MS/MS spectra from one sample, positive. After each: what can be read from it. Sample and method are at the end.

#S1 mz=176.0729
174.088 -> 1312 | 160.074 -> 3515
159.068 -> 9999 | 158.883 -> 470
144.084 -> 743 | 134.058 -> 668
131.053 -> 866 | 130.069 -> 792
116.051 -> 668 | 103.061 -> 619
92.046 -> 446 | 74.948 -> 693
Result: Ion formula probably C10H10NO2+. This scan alone may not settle the call. Estimated probability 0.70. Observed at 138 s.
Fragment ions: 134.058 = C8H8NO+ loss of C2H2O | 116.051 = C8H6N+ loss of C2H4O2
Structure candidates for C10H9NO2 [M+H]+, most likely first: 12% Cc1cc(O)c2ccccc2[n+]1[O-] (in silico) | 88% something else

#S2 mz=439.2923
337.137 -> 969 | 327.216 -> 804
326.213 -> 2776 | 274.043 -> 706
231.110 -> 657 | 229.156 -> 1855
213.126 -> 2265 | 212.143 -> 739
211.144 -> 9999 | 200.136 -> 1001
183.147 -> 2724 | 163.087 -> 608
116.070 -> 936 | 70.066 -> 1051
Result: Likely formula C22H38N4O5 ([M+H]+, ion C22H39N4O5+). Likely class: Polypeptides. This scan alone may not settle the call. Estimated probability 0.90. Observed at 140 s.
Fragment ions: 326.213 = C21H28NO2+ loss of CH11N3O3 | 231.110 = C8H15N4O4+ | 229.156 = C11H21N2O3+ | 212.143 = C15H18N+ | 211.144 = C11H19N2O2+ | 183.147 = C10H19N2O+ | 163.087 = C9H11N2O+ | 116.070 = C5H10NO2+ | 70.066 = C4H8N+
Structure candidates for C22H38N4O5 [M+H]+, most likely first: 6% CCC(C)C(N)C(=O)N1CCCC1C(=O)NC(CC(C)C)C(=O)N1CCCC1C(=O)O (in silico) | 5% CC(C)CC(N)C(=O)N1CCCC1C(=O)NC(CC(C)C)C(=O)N1CCCC1C(=O)O (in silico) | 3% CCC(C)C(NC(=O)C1CCCN1C(=O)C(N)CC(C)C)C(=O)N1CCCC1C(=O)O (in silico) | 86% something else

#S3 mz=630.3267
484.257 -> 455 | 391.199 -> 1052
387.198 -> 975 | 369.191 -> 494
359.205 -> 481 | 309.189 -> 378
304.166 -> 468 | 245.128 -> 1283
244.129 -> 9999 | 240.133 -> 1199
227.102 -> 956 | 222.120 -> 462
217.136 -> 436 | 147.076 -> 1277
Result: Likely formula C30H43N7O8 ([M+H]+, ion C30H44N7O8+). Likely class: Polypeptides. This scan alone may not settle the call. Estimated probability 0.88. Observed at 134 s.
Fragment ions: 304.166 = C16H22N3O3+ | 245.128 = C14H17N2O2+ | 240.133 = C11H18N3O3+ | 222.120 = C6H16N5O4+ | 217.136 = C13H17N2O+ | 147.076 = C5H11N2O3+
Structure candidates for C30H43N7O8 [M+H]+, most likely first: 15% NCCCCC(NC(=O)C1CCC(=O)N1)C(=O)NC(Cc1ccccc1)C(=O)N1CCCC1C(=O)NC(CCC(N)=O)C(=O)O (in silico) | 85% something else

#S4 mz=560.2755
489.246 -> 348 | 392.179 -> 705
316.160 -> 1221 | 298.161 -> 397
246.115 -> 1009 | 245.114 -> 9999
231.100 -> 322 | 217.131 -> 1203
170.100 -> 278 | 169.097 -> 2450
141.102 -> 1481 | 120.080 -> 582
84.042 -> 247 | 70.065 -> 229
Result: Likely CC(N)C(=O)N1CCCC1C(=O)NC(Cc1ccccc1)C(=O)N1CCCC1C(=O)NC(CCC(=O)O)C(=O)O or a close isomer (C27H37N5O8, [M+H]+). Likely class: Polypeptides. Estimated probability 0.76. Observed at 138 s.
Fragment ions: 316.160 = C12H22N5O5+ | 245.114 = C10H17N2O5+ | 169.097 = C8H13N2O2+ | 141.102 = C7H13N2O+ | 120.080 = C8H10N+
Structure candidates for C27H37N5O8 [M+H]+, most likely first: 76% CC(N)C(=O)N1CCCC1C(=O)NC(Cc1ccccc1)C(=O)N1CCCC1C(=O)NC(CCC(=O)O)C(=O)O | 24% something else

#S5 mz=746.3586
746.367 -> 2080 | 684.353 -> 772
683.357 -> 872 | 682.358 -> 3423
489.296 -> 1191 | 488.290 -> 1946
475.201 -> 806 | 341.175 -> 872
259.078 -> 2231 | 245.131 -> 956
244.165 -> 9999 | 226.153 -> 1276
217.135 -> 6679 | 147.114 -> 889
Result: Likely formula C35H51N7O9S ([M+H]+, ion C35H52N7O9S+). Estimated probability 0.86. Observed at 138 s.
Fragment ions: 244.165 = C11H22N3O3+ | 147.114 = C6H15N2O2+
Structure candidates for C35H51N7O9S [M+H]+, most likely first: 22% CS(=O)CCC(NC(=O)C1CCC(=O)N1)C(=O)N1CCCC1C(=O)NC(Cc1ccccc1)C(=O)N1CCCC1C(=O)NC(CCCCN)C(=O)O (in silico) | 78% something else

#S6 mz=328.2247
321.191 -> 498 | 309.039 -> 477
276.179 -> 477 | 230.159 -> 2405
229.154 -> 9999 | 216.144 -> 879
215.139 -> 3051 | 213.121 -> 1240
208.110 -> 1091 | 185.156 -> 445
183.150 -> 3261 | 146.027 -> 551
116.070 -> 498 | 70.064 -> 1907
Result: Tentatively Ile-Pro-Val, CCC(C)C(N)C(=O)N1CCCC1C(=O)NC(C(=O)O)C(C)C or a related isomer (C16H29N3O4, [M+H]+). Likely class: Carboxylic acids and derivatives. Estimated probability 0.52. Observed at 129 s.
Fragment ions: 229.154 = C11H21N2O3+ loss of C5H9NO | 215.139 = C10H19N2O3+ loss of C6H11NO | 213.121 = C10H17N2O3+ loss of C6H13NO | 183.150 = C10H19N2O+ loss of C6H11NO3 | 116.070 = C5H10NO2+ | 70.064 = C4H8N+
Structure candidates for C16H29N3O4 [M+H]+, most likely first: 30% Diprotin B, CC(C)CC(NC(=O)C1CCCN1C(=O)C(N)C(C)C)C(=O)O | 30% CCC(C)C(NC(=O)C1CCCN1C(=O)C(N)C(C)C)C(=O)O | 6% Ile-Pro-Val, CCC(C)C(N)C(=O)N1CCCC1C(=O)NC(C(=O)O)C(C)C | 34% something else

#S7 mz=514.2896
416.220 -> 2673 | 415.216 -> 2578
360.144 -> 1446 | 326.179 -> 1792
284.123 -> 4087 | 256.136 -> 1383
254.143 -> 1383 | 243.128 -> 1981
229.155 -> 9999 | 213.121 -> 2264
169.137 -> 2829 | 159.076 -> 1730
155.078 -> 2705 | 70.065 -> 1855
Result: Likely formula C23H39N5O8 ([M+H]+, ion C23H40N5O8+). This scan alone may not settle the call. Estimated probability 0.89. Observed at 138 s.
Fragment ions: 416.220 = C22H30N3O5+ loss of CH10N2O3 | 415.216 = C18H31N4O7+ loss of C5H9NO | 360.144 = C14H22N3O8+ loss of C9H18N2 | 256.136 = C9H22NO7+ | 254.143 = C7H20N5O5+ | 243.128 = C6H19N4O6+ | 229.155 = C11H21N2O3+ | 159.076 = C6H11N2O3+ | 70.065 = C4H8N+

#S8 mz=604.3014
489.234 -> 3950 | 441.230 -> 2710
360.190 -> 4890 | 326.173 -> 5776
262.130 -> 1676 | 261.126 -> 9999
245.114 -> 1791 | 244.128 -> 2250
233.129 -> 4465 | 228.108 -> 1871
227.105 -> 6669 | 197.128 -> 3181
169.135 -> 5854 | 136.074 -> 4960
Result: Likely formula C29H41N5O9 ([M+H]+, ion C29H42N5O9+). This scan alone may not settle the call. Estimated probability 0.87. Observed at 134 s.
Fragment ions: 489.234 = C24H33N4O7+ loss of C5H9NO2 | 233.129 = C13H17N2O2+ | 197.128 = C10H17N2O2+ | 169.135 = C9H17N2O+
Structure candidates for C29H41N5O9 [M+H]+, most likely first: 37% beta-casochemotide-1, CC(C)C(NC(=O)C1CCCN1C(=O)C(N)Cc1ccc(O)cc1)C(=O)NC(CCC(=O)O)C(=O)N1CCCC1C(=O)O | 63% something else

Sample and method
Organism or sample type: Pseudomonas aeruginosa
Acquired on: microTOF LC
Sample: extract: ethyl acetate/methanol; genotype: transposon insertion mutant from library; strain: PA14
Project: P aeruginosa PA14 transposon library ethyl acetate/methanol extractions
Keywords: proteomics
